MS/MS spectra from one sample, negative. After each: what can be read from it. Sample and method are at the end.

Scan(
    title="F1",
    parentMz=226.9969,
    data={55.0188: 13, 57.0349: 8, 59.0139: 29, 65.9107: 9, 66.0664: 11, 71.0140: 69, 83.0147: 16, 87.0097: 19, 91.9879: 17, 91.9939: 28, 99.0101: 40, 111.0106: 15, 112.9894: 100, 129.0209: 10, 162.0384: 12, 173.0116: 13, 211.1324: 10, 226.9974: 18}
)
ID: Small ions: 71.0140 C3H3O2-, 59.0139 C2H3O2-, 57.0349 C3H5O-, 55.0188 C3H3O-. RT 4.9 min. Collision energy 53.

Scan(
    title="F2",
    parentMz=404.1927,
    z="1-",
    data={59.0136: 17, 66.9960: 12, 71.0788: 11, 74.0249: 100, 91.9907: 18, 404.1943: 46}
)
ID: Small ions: 74.0249 C2H4NO2-, 59.0136 C2H3O2-. Possible markers: 74.0249 (glycinate). RT 4.9 min. Collision energy 53.

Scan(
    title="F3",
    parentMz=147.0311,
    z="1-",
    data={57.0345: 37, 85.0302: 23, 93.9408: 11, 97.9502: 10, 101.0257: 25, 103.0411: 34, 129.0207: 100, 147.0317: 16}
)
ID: Mass differences fit H2O to 129.0207, CO2 to 103.0411, CH2O2 to 101.0257. Small ions: 57.0345 C3H5O-. RT 4.9 min. Collision energy 53.

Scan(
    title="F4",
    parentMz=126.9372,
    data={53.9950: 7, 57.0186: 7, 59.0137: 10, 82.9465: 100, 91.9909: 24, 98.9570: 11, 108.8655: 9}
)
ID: Mass differences fit CO2 to 82.9465. RT 5.0 min. Collision energy 53.

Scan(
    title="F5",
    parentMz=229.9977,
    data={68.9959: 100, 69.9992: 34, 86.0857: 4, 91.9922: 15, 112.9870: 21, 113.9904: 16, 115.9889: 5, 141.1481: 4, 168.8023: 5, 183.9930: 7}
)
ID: Composition C4H3F6O4-; not identified further. What was isolated is the M+1 isotope of that ion. RT 5.1 min. Collision energy 53.

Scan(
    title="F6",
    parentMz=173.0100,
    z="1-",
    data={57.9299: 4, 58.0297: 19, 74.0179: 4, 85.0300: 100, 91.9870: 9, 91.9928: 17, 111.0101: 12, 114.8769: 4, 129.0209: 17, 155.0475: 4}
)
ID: Mass differences fit CO2 to 129.0209. Small ions: 85.0300 C4H5O2-, 58.0297 C2H4NO-. RT 5.2 min. Collision energy 53.

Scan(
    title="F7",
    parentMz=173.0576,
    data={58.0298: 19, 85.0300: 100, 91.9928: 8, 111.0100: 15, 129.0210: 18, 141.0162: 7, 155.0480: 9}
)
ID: Likely formula C6H10N2O4 ([M-H]-, ion C6H9N2O4-). The spectrum may be mixed. RT 5.2 min. Collision energy 53.
Annotated peaks: 58.0298 C2H4NO-; 85.0300 C4H5O2-

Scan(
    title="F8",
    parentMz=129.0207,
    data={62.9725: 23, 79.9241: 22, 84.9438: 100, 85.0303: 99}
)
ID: Reads as inorganic or metal-containing ion. RT 5.2 min. Collision energy 53.

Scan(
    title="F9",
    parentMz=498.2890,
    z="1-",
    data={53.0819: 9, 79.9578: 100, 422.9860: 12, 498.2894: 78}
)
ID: Likely formula C26H45NO6S ([M-H]-, ion C26H44NO6S-). RT 5.3 min. Collision energy 53.
Candidates for C26H45NO6S [M-H]-, with the chance of each: Taurochenodeoxycholic acid, CC(CCC(=O)NCCS(=O)(=O)O)C1CCC2C3C(O)CC4CC(O)CCC4(C)C3CCC12C (0.27); not listed (0.73)

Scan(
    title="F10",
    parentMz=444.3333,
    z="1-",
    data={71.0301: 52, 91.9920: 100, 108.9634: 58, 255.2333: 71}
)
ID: Tentative composition C24H46NO6-. Some main peaks are unassigned, so the spectrum may be mixed. RT 5.3 min. Collision energy 53.

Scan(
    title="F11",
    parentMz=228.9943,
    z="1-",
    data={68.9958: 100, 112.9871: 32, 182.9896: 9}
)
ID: Tentative composition C4H3F6O4-. RT 5.4 min. Collision energy 53.
Annotated peaks: 68.9958 CF3-; 182.9896 C3HF6O2-

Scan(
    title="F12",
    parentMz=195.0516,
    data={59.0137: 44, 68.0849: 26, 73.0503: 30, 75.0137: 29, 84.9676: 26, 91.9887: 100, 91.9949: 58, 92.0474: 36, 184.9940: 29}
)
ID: Tentative composition C6H11O7-. A better scan would help confirm this. Some main peaks are unassigned, so the spectrum may be mixed. RT 5.4 min. Collision energy 53.

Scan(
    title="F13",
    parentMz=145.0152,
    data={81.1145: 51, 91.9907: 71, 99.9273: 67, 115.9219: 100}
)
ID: Reads as inorganic or metal-containing ion. A better scan would help confirm this. The spectrum may be mixed. RT 5.4 min. Collision energy 53.

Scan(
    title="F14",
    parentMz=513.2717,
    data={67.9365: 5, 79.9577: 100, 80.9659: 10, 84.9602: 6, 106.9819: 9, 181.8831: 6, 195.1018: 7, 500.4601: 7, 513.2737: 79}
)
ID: Likely formula C26H43NO7S ([M-H]-, ion C26H42NO7S-). Likely class: Steroids and steroid derivatives. What was isolated is the M+1 isotope of that ion. RT 5.6 min. Collision energy 53.

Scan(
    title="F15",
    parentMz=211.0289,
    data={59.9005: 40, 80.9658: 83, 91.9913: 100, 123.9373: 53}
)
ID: Reads as inorganic or metal-containing ion. The spectrum may be mixed. RT 5.7 min. Collision energy 53.

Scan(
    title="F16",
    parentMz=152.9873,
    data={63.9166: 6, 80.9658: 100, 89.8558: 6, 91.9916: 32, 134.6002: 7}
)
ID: Reads as inorganic or metal-containing ion. A better scan would help confirm this. RT 5.8 min. Collision energy 53.

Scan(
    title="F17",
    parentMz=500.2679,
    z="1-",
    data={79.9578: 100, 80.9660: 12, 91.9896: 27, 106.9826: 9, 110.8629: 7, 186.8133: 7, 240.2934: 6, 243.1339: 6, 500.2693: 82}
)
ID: Likely formula C25H43NO7S ([M-H]-, ion C25H42NO7S-). A better scan would help confirm this. RT 5.8 min. Collision energy 53.
Annotated peaks: 80.9660 HO3S-; 500.2693 C25H42NO7S- precursor
Candidates for C25H43NO7S [M-H]-, with the chance of each: CC(CC(=O)NCCS(=O)(=O)O)C1CCC2C3C(O)CC4CC(O)CCC4(C)C3CC(O)C12C (0.20); CC12CCC(O)CC1CC(O)C1C2CC(O)C2(C)C(CCCC(=O)NCCS(=O)(=O)O)CCC12 (0.05); COC(=O)CCC(C)C1CCC2C3C(NS(=O)(=O)O)CC4CC(O)CCC4(C)C3CC(O)C12C (0.04); CC(CCC(=O)NCS(=O)(=O)O)C1CCC2C3C(O)CC4CC(O)CCC4(C)C3CC(O)C12C (0.04); not listed (0.67)

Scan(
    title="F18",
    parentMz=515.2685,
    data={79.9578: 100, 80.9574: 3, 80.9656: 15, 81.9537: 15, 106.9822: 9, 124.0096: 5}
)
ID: Tentative composition C26H43O8S-. Likely class: Steroids and steroid derivatives. The spectrum may be mixed. RT 5.8 min. Collision energy 53.
Annotated peaks: 80.9656 HO3S-
Candidates for C26H44O8S [M-H]-, with the chance of each: CC(CCC(=O)OCCS(=O)(=O)O)C1CCC2C3C(O)CC4CC(O)CCC4(C)C3CC(O)C12C (0.22); CC(CCC(=O)OCCS(=O)(=O)O)C1CCC2C3C(O)C(O)C4CC(O)CCC4(C)C3CCC12C (in silico) (0.03); not listed (0.75)

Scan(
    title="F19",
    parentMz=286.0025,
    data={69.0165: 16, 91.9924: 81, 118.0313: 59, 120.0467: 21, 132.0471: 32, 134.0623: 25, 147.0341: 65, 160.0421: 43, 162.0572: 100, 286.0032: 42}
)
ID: Tentative composition C10H8NO7S-. A better scan would help confirm this. RT 5.9 min. Collision energy 53.

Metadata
Source: Mus musculus
Instrument: Thermo Q Exactive Orbitrap
Study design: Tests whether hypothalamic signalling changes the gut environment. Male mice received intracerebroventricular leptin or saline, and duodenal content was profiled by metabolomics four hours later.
This injection: material: duodenum intestinal content; time: 4 h after injection; dose: 3 µg per mouse; treatment: intracerebroventricular leptin; sample source: Intestinal content
Data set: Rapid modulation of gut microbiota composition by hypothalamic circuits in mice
